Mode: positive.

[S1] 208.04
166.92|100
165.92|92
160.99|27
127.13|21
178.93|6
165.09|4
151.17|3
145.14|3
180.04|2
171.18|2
Reads as inorganic or metal-containing ion. This scan alone may not settle the call. Estimated probability 0.75. Elutes at 21.8 min.

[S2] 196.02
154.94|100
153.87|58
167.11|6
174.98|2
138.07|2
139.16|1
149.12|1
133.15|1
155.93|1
Reads as inorganic or metal-containing ion. Estimated probability 0.65. Elutes at 21.8 min.

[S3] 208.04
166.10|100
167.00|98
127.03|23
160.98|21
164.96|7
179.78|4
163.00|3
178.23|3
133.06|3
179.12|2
Reads as inorganic or metal-containing ion. This scan alone may not settle the call. Estimated probability 0.78. Elutes at 21.9 min.

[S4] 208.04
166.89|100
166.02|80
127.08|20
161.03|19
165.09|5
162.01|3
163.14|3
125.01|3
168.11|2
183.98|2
Reads as inorganic or metal-containing ion. This scan alone may not settle the call. Estimated probability 0.78. Elutes at 22.0 min.

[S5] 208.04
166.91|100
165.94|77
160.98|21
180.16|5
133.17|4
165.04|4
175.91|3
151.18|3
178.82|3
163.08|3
Reads as inorganic or metal-containing ion. This scan alone may not settle the call. Estimated probability 0.78. Elutes at 21.9 min.

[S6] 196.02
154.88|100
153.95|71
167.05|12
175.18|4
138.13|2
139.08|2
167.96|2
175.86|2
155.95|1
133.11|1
Reads as inorganic or metal-containing ion. This scan alone may not settle the call. Estimated probability 0.78. Elutes at 21.7 min.

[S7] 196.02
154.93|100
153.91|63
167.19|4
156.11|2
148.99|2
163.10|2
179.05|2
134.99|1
Reads as inorganic or metal-containing ion. Estimated probability 0.80. Elutes at 21.9 min.

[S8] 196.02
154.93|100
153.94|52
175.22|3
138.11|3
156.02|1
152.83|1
Reads as inorganic or metal-containing ion. Estimated probability 0.65. Elutes at 21.9 min.

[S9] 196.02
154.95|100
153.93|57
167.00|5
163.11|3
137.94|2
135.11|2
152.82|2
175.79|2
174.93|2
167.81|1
Reads as inorganic or metal-containing ion. Estimated probability 0.65. Elutes at 22.0 min.

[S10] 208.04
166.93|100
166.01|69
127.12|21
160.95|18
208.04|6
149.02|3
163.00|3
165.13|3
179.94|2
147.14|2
Reads as inorganic or metal-containing ion. This scan alone may not settle the call. Estimated probability 0.77. Elutes at 22.0 min.

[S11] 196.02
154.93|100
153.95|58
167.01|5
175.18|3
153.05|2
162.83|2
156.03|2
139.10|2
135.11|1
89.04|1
Reads as inorganic or metal-containing ion. This scan alone may not settle the call. Estimated probability 0.78. Elutes at 22.0 min.

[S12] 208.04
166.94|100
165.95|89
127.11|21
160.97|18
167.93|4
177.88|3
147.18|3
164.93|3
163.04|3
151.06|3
Reads as inorganic or metal-containing ion. This scan alone may not settle the call. Estimated probability 0.76. Elutes at 21.7 min.

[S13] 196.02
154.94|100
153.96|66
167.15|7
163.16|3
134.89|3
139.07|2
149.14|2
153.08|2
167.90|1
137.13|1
Reads as inorganic or metal-containing ion. Estimated probability 0.65. Elutes at 22.0 min.

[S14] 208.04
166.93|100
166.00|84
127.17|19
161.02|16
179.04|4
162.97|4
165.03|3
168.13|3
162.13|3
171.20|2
Reads as inorganic or metal-containing ion. This scan alone may not settle the call. Estimated probability 0.76. Elutes at 21.9 min.

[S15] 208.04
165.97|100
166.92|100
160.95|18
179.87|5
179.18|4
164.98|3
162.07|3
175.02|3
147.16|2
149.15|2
Reads as inorganic or metal-containing ion. This scan alone may not settle the call. Estimated probability 0.77. Elutes at 21.9 min.

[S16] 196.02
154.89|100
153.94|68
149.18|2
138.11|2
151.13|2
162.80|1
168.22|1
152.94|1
Reads as inorganic or metal-containing ion. Estimated probability 0.65. Elutes at 21.7 min.

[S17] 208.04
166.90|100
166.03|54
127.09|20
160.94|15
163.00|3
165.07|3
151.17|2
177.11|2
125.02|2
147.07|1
Reads as inorganic or metal-containing ion. This scan alone may not settle the call. Estimated probability 0.74. Elutes at 21.8 min.

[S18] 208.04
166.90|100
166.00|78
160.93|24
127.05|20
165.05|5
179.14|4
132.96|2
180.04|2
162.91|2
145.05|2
Reads as inorganic or metal-containing ion. This scan alone may not settle the call. Estimated probability 0.76. Elutes at 21.8 min.

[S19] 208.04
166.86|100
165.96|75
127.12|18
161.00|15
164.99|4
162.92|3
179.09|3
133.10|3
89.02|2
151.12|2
Reads as inorganic or metal-containing ion. This scan alone may not settle the call. Estimated probability 0.74. Elutes at 22.0 min.

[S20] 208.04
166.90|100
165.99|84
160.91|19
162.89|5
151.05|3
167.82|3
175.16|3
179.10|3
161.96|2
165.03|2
Reads as inorganic or metal-containing ion. This scan alone may not settle the call. Estimated probability 0.75. Elutes at 21.8 min.

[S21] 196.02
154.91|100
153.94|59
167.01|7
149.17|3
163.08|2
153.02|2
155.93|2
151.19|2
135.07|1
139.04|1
Reads as inorganic or metal-containing ion. This scan alone may not settle the call. Estimated probability 0.78. Elutes at 22.0 min.

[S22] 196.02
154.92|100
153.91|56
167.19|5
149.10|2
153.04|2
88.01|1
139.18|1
Reads as inorganic or metal-containing ion. Estimated probability 0.80. Elutes at 21.8 min.

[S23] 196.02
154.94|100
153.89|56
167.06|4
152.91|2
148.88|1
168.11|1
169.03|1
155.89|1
Reads as inorganic or metal-containing ion. This scan alone may not settle the call. Estimated probability 0.78. Elutes at 21.8 min.

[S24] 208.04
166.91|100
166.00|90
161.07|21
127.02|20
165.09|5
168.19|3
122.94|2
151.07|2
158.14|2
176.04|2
Reads as inorganic or metal-containing ion. This scan alone may not settle the call. Estimated probability 0.75. Elutes at 21.8 min.

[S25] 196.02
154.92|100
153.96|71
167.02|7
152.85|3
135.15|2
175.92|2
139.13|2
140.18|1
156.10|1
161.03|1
Reads as inorganic or metal-containing ion. This scan alone may not settle the call. Estimated probability 0.78. Elutes at 21.8 min.

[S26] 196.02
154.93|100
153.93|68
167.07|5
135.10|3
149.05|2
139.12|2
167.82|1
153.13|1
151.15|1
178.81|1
Reads as inorganic or metal-containing ion. This scan alone may not settle the call. Estimated probability 0.78. Elutes at 21.9 min.

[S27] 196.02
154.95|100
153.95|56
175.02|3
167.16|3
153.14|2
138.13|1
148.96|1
Reads as inorganic or metal-containing ion. Estimated probability 0.65. Elutes at 21.9 min.

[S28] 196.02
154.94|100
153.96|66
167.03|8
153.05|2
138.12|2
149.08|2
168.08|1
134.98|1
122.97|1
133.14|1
Reads as inorganic or metal-containing ion. This scan alone may not settle the call. Estimated probability 0.73. Elutes at 21.9 min.

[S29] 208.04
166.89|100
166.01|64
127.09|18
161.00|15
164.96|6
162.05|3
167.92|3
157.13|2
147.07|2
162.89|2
Reads as inorganic or metal-containing ion. This scan alone may not settle the call. Estimated probability 0.78. Elutes at 22.0 min.

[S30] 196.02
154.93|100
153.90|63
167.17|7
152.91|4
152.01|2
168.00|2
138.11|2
Reads as inorganic or metal-containing ion. Estimated probability 0.65. Elutes at 21.8 min.

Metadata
Organism: Thalassiosira pseudonana
Acquired on: Thermo Scientific LTQ FT Ultra
Preparation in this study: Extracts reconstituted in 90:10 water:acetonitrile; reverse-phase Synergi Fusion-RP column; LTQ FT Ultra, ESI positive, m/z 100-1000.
Sample metadata: extract: 90:10 water:acetonitrile; method: reverse phase LC, LTQ FT Ultra, ESI positive
Project: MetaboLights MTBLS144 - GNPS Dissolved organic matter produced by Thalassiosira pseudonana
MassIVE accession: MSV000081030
